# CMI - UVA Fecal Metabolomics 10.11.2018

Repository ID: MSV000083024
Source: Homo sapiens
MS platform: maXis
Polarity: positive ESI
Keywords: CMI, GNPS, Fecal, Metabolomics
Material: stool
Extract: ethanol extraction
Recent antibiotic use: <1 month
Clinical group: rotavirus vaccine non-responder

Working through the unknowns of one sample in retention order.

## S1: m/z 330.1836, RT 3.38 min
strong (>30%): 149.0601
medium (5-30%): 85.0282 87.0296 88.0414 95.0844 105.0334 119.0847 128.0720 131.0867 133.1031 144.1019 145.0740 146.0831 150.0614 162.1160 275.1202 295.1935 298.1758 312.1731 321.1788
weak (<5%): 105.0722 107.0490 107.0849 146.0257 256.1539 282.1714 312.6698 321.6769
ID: Precursor loses H2O to 312.1731. By mass alone: 144.1019 C7H14NO2+, 85.0282 C4H5O2+. Candidate ion formulas, none certain: C16H29NO4P+, score 0.28. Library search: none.

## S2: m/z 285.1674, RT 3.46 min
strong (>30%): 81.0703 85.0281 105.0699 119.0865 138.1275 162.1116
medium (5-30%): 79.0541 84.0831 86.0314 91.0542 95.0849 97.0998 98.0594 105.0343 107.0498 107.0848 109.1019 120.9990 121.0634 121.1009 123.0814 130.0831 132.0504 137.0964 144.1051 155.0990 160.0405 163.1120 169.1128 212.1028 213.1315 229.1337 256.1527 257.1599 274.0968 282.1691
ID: By mass alone: 138.1275 C9H16N+, 121.1009 C9H13+, 107.0848 C8H11+, 105.0699 C8H9+, 95.0849 C7H11+, 91.0542 C7H7+, 85.0281 C4H5O2+, 81.0703 C6H9+, 79.0541 C6H7+. Formula: undetermined. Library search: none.

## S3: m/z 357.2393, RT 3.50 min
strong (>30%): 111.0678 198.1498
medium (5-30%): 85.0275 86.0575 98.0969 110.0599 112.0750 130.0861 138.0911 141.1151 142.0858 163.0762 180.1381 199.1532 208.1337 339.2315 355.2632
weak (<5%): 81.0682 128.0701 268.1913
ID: Ion C18H33N2O5+, likely [M+H]+ of C18H32N2O5; structure open.

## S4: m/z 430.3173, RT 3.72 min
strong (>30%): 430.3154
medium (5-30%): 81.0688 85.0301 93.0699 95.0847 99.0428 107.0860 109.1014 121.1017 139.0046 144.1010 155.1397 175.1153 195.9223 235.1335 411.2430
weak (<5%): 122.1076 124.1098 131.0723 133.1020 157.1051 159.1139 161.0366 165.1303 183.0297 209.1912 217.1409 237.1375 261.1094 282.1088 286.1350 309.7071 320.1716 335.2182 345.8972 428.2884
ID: Ion formula probably C23H44NO6+.

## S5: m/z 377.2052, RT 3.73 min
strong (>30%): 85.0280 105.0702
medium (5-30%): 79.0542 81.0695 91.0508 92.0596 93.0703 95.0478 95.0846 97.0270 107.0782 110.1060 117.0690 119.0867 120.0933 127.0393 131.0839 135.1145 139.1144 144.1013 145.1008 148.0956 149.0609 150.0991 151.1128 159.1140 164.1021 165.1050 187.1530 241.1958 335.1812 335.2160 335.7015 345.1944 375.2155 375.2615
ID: By mass alone: 145.1008 C11H13+, 127.0393 C6H7O3+, 105.0702 C8H9+, 93.0703 C7H9+, 85.0280 C4H5O2+, 81.0695 C6H9+, 79.0542 C6H7+. Formula: undetermined. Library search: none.

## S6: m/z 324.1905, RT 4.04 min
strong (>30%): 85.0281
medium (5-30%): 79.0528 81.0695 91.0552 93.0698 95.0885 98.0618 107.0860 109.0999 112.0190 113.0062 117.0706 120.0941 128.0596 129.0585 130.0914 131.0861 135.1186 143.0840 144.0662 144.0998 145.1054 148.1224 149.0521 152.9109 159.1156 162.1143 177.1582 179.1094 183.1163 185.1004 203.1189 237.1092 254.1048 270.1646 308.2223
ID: By mass alone: 131.0861 C10H11+, 107.0860 C8H11+, 93.0698 C7H9+, 85.0281 C4H5O2+, 81.0695 C6H9+. Formula: undetermined. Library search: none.

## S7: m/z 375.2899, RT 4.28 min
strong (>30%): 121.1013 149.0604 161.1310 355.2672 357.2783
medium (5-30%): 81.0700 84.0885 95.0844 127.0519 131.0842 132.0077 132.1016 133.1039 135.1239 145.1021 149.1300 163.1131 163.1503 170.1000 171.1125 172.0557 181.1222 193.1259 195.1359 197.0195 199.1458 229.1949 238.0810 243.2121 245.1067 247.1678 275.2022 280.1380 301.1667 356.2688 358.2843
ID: Ion formula C24H39O3+; adduct and structure open.

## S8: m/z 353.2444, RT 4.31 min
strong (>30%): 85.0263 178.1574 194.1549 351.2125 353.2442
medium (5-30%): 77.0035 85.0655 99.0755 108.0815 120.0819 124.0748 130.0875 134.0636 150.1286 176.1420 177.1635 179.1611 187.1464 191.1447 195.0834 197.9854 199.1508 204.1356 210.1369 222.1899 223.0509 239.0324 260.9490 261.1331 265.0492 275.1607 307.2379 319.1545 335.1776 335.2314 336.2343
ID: Ion formula probably C19H33N2O4+.

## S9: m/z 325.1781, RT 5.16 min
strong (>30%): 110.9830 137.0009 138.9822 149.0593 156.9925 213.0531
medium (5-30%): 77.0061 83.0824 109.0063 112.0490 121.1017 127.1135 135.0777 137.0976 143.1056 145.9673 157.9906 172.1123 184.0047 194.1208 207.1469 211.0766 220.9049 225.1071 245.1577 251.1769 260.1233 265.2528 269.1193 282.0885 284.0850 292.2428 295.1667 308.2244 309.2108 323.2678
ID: Precursor loses CH2O to 295.1667, C2H2O3 to 251.1769. By mass alone: 172.1123 C12H14N+, 121.1017 C9H13+. Formula: undetermined. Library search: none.

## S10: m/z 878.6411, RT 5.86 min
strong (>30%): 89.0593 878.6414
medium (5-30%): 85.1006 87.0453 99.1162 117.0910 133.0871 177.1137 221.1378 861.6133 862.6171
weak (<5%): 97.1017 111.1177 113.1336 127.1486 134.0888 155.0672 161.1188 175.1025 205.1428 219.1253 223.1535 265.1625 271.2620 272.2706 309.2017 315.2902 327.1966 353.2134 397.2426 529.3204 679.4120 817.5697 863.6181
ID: Ion formula probably C43H92NO16+.
Peak formulas, by exact mass: 878.6414 = C43H92NO16+ (precursor); 861.6133 = C43H89O16+ (loss of NH3); 679.4120 = C30H63O16+; 397.2426 = C18H37O9+; 315.2902 = C19H39O3+; 271.2620 = C17H35O2+; 223.1535 = C10H23O5+; 221.1378 = C10H21O5+; 205.1428 = C10H21O4+; 177.1137 = C11H15NO+•; 127.1486 = C9H19+; 117.0910 = C6H13O2+; 111.1177 = C8H15+; 99.1162 = C7H15+; 97.1017 = C7H13+; 89.0593 = C4H9O2+; 85.1006 = C6H13+

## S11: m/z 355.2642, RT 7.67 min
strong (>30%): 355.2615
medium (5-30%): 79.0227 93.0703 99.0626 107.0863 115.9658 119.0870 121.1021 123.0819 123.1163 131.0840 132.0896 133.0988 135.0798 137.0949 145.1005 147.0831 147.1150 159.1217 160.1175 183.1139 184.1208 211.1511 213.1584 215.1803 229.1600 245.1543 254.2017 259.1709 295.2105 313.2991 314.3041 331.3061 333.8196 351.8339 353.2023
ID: Ion formula probably C24H35O2+. A better scan would help confirm this.

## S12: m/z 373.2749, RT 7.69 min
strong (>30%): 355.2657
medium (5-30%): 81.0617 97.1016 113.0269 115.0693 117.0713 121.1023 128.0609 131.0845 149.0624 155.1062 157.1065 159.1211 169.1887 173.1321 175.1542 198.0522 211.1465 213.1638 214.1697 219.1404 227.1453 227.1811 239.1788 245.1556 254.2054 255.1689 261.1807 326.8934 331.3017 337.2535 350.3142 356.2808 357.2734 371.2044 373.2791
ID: Ion formula C24H37O3+; adduct and structure open.

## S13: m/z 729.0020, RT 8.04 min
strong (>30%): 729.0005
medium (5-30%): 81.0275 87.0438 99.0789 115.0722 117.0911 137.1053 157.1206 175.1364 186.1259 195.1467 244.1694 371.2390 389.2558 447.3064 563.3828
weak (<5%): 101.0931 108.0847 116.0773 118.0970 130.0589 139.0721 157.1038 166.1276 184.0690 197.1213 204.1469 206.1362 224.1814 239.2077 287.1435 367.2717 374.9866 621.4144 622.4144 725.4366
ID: By mass alone: 117.0911 C6H13O2+, 87.0438 C4H7O2+. Formula: undetermined. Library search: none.

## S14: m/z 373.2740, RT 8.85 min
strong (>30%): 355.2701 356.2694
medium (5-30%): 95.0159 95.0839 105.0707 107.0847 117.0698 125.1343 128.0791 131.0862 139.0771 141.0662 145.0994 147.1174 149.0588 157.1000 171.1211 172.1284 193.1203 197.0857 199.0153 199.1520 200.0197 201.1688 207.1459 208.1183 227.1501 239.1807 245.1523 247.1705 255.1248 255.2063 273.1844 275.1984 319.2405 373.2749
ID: Ion formula C24H37O3+; adduct and structure open.

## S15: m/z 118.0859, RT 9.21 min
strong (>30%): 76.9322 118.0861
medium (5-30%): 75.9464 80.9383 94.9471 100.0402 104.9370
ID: Reads as inorganic or metal-containing ion. A better scan would help confirm this.

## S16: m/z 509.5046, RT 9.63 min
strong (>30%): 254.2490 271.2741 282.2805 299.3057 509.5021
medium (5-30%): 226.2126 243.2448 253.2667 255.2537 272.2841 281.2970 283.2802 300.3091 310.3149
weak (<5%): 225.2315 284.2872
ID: Ion formula C32H65N2O2+; adduct and structure open. A better scan would help confirm this.

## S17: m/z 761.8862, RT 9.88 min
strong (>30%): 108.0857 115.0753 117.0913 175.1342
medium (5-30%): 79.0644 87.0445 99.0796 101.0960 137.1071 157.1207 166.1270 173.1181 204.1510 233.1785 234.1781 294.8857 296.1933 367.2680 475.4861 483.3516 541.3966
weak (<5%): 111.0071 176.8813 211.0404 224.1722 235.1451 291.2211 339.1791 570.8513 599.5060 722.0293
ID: By mass alone: 137.1071 C8H13N2+, 117.0913 C6H13O2+, 115.0753 C6H11O2+, 101.0960 C6H13O+, 87.0445 C4H7O2+. Formula: undetermined. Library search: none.

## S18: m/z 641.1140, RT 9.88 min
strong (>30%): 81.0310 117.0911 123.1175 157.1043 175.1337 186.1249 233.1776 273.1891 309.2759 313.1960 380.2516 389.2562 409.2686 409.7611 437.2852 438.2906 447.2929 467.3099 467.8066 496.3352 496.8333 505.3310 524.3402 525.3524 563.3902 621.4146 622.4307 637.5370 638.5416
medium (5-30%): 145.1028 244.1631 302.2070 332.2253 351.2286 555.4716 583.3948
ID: By mass alone: 117.0911 C6H13O2+. Formula: undetermined. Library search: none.
